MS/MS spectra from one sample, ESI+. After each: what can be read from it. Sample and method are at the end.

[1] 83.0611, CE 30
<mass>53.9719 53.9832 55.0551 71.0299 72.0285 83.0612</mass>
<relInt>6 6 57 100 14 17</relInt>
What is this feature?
Ion formula probably C4H7N2+. The spectrum may be mixed. It comes off at 454 s.

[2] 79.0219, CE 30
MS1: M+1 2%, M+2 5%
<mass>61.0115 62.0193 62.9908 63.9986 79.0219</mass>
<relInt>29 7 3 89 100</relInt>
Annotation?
Ion formula probably C2H7OS+. It comes off at 458 s.
Peak assignments: 61.0115: C2H5S+ (loss of H2O) | 79.0219: precursor
Possible structures for C2H6OS [M+H]+ (probability): Dimethyl sulfoxide, C[S+](C)[O-] 0.41 | 2-Mercaptoethanol, OCCS 0.04 | something else 0.55

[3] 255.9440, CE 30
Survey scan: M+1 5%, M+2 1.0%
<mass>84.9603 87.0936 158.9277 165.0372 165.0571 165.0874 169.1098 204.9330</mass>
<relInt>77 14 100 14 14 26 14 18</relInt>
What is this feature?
Reads as inorganic or metal-containing ion. It comes off at 458 s.

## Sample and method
Sample origin: Homo sapiens
Mass spectrometer: Thermo Q Exactive Orbitrap
Sample metadata: treatment: normoxia (control); time: 24 h; method: positive mode, reversed phase; material: cultured cells; strain: T24 bladder cancer cell line; sample source: T24 cells
Study: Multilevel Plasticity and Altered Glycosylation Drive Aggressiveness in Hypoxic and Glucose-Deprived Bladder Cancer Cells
